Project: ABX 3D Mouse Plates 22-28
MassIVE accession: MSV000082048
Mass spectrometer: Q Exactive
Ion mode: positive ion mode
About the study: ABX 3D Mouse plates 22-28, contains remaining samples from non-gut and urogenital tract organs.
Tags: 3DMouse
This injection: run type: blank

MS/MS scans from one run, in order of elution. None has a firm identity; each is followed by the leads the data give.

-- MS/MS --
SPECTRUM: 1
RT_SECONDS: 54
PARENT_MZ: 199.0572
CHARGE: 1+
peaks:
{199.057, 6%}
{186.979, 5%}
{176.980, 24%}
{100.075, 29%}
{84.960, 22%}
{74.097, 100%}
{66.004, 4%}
Candidate ion formulas, none certain: C5H15N2O2S2+ (53% of fragment height). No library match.

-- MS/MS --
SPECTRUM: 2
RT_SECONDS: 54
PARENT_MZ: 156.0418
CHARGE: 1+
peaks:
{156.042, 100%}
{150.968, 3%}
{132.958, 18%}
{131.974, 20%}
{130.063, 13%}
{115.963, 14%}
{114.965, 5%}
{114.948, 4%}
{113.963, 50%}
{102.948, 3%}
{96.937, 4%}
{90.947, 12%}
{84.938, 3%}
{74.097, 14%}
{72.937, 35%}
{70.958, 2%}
Reads as inorganic or metal-containing ion. A better scan would help confirm this. (p = 0.78)

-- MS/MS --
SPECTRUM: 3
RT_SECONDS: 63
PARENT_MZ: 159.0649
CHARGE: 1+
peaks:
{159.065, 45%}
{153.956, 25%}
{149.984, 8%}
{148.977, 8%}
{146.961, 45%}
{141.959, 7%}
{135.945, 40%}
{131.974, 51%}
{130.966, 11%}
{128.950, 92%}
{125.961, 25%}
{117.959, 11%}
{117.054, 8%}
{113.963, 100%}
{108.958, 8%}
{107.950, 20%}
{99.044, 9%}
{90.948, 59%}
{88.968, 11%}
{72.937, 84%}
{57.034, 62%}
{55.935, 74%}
Best ion formula, uncertain: C7H11O4+. A better scan would help confirm this. Some main peaks are unassigned, so the spectrum may be mixed.

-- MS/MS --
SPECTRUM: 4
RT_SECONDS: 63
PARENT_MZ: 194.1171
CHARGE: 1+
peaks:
{194.117, 100%} = C11H16NO2+ (precursor)
{135.044, 62%} = C8H7O2+ (loss of C3H9N)
{107.049, 3%} = C7H7O+ (loss of C4H9NO)
{58.066, 16%} = C3H8N+
Tentatively (4-carboxyphenyl)methyl-trimethylazanium, C[N+](C)(C)Cc1ccc(C(=O)O)cc1 (C11H16NO2, [M]+). (p = 0.58).
Chance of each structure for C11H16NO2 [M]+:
58% (4-carboxyphenyl)methyl-trimethylazanium, C[N+](C)(C)Cc1ccc(C(=O)O)cc1
6% (3-carboxyphenyl)methyl-trimethylazanium, C[N+](C)(C)Cc1cccc(C(=O)O)c1
36% other

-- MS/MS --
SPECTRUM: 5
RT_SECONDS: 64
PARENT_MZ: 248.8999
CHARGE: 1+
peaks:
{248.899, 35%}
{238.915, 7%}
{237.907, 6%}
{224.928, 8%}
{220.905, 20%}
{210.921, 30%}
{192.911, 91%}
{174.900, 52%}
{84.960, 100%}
Reads as inorganic or metal-containing ion. (p = 0.80)

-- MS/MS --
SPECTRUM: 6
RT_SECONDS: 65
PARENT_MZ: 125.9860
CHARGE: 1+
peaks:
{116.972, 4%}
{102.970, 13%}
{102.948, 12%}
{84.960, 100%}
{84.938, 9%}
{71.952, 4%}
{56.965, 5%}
Reads as inorganic or metal-containing ion. (p = 0.80)

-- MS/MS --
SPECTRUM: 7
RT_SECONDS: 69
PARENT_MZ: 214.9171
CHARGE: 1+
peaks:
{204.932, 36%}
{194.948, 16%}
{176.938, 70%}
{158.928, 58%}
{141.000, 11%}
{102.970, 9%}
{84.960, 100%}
Reads as inorganic or metal-containing ion. (p = 0.80)

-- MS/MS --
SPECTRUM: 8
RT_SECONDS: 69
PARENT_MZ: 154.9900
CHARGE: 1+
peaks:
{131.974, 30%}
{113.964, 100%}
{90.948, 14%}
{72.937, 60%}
Reads as inorganic or metal-containing ion. (p = 0.80)

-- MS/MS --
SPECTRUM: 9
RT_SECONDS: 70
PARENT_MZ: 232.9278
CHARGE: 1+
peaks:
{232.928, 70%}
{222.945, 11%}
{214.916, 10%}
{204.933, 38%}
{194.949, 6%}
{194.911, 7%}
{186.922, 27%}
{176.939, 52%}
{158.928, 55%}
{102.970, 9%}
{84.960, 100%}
Reads as inorganic or metal-containing ion. (p = 0.80)

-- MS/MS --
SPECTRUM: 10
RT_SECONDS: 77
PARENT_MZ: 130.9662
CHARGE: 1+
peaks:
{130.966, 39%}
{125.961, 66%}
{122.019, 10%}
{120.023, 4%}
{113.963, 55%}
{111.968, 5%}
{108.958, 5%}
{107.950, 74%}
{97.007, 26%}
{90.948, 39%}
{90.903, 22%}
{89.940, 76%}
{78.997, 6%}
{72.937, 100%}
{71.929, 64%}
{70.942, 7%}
Likely iron adduct ion: FeC2H5NO2+. (p = 0.97)

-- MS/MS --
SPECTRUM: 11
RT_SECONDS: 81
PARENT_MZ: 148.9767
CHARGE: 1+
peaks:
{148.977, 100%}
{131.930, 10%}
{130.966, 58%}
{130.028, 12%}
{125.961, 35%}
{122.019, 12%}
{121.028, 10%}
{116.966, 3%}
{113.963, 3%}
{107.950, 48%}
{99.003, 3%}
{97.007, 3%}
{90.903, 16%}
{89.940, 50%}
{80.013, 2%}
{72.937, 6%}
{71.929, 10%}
Reads as inorganic or metal-containing ion. (p = 0.80)

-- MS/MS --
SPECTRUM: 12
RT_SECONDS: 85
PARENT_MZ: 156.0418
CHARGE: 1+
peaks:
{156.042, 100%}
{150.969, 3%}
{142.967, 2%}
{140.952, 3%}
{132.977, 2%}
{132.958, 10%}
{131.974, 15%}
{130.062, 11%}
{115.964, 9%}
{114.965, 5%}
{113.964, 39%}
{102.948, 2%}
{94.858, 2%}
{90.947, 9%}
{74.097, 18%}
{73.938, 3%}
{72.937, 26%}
Reads as inorganic or metal-containing ion. A better scan would help confirm this. (p = 0.78)

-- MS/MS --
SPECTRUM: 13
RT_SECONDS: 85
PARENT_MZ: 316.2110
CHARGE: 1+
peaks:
{316.211, 100%} = C16H30NO5+ (precursor)
{258.274, 4%}
{248.984, 5%}
{216.123, 97%} = C10H18NO4+
{176.091, 25%} = C7H14NO4+
{159.065, 28%} = C7H11O4+
{102.091, 6%} = C5H12NO+
{76.939, 4%}
{58.066, 4%} = C3H8N+
Tentatively COC(=O)CCC(=O)OCCN1C(C)(C)CC(O)CC1(C)C (C16H29NO5, [M+H]+). (p = 0.63).
Chance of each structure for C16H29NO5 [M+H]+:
63% COC(=O)CCC(=O)OCCN1C(C)(C)CC(O)CC1(C)C
6% C=C(CC(=O)OC)OOCCN1C(C)(C)CC(O)CC1(C)C
3% COC(=O)CCC(=O)OCCN1C(C)(C)CCC(O)C1(C)C
28% other

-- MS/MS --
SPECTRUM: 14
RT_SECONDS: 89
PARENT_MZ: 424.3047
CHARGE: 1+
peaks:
{424.305, 22%} = C24H42NO5+ (precursor)
{306.273, 5%}
{302.193, 6%}
{123.117, 44%} = C9H15+
{102.091, 100%} = C5H12NO+
{102.022, 4%}
{81.070, 5%} = C6H9+
{62.060, 6%} = C2H8NO+
Likely formula C24H41NO5 ([M+H]+, ion C24H42NO5+). (p = 0.89)

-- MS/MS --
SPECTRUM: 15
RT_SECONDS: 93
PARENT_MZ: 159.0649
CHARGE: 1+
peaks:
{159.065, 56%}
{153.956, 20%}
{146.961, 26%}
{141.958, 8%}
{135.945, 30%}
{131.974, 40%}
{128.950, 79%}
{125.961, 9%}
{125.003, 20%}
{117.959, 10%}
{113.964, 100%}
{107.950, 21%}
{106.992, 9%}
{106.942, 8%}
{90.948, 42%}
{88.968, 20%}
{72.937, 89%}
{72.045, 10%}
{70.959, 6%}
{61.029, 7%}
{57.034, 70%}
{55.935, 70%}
Best ion formula, uncertain: C7H11O4+. A better scan would help confirm this. Some main peaks are unassigned, so the spectrum may be mixed.

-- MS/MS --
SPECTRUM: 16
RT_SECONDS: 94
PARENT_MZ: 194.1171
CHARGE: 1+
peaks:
{194.117, 100%} = C11H16NO2+ (precursor)
{135.044, 58%} = C8H7O2+ (loss of C3H9N)
{107.049, 3%} = C7H7O+ (loss of C4H9NO)
{58.065, 20%} = C3H8N+
Tentatively (4-carboxyphenyl)methyl-trimethylazanium, C[N+](C)(C)Cc1ccc(C(=O)O)cc1 (C11H16NO2, [M]+). (p = 0.58).
Chance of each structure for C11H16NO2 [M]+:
58% (4-carboxyphenyl)methyl-trimethylazanium, C[N+](C)(C)Cc1ccc(C(=O)O)cc1
6% (3-carboxyphenyl)methyl-trimethylazanium, C[N+](C)(C)Cc1cccc(C(=O)O)c1
36% other

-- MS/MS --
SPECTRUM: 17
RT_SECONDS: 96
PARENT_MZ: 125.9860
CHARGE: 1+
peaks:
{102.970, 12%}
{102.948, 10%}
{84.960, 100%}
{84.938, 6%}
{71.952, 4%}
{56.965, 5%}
Reads as inorganic or metal-containing ion. (p = 0.80)

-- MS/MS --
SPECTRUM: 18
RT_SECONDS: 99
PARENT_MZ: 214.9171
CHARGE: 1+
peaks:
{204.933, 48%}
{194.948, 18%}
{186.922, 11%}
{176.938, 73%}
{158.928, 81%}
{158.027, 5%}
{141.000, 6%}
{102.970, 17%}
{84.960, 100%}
Reads as inorganic or metal-containing ion. (p = 0.80)

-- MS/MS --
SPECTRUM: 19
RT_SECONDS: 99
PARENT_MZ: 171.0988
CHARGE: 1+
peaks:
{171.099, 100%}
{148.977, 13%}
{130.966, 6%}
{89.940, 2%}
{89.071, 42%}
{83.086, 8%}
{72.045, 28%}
No confident formula. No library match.

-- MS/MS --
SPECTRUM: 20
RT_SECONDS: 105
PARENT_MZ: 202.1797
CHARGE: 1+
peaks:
{202.179, 36%} = C11H24NO2+ (precursor)
{192.910, 11%}
{127.009, 4%}
{123.117, 24%} = C9H15+ (loss of C2H9NO2)
{102.091, 7%} = C5H12NO+
{85.065, 5%} = C5H9O+
{84.960, 9%}
{81.070, 5%} = C6H9+
{62.060, 100%} = C2H8NO+
{57.070, 8%} = C4H9+
[M+H]+ of C11H23NO2, probably 4-Hydroxy-1-(2-hydroxyethyl)-2,2,6,6-tetramethylpiperidine, CC1(C)CC(O)CC(C)(C)N1CCO. (p = 0.84).
Chance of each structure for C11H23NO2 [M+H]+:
84% 4-Hydroxy-1-(2-hydroxyethyl)-2,2,6,6-tetramethylpiperidine, CC1(C)CC(O)CC(C)(C)N1CCO
16% other

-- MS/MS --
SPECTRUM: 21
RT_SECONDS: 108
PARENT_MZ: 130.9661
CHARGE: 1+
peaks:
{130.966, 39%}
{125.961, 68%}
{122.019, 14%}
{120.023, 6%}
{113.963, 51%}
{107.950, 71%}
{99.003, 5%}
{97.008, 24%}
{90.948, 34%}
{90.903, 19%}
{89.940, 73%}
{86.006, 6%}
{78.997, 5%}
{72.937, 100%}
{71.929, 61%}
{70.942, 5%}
Likely iron adduct ion: FeC2H5NO2+. (p = 0.97)

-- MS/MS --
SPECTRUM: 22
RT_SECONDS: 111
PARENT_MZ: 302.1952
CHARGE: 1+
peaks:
{302.195, 57%} = C15H28NO5+ (precursor)
{228.874, 8%}
{159.065, 10%} = C7H11O4+
{123.116, 24%} = C9H15+
{120.843, 6%}
{118.967, 6%}
{109.973, 6%}
{102.091, 100%} = C5H12NO+
{86.093, 6%}
{62.061, 6%} = C2H8NO+
Likely formula C15H27NO5 ([M+H]+, ion C15H28NO5+). (p = 0.77).
Chance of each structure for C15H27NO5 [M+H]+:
44% CC1(C)CC(OC(=O)CCC(=O)O)CC(C)(C)N1CCO
56% other
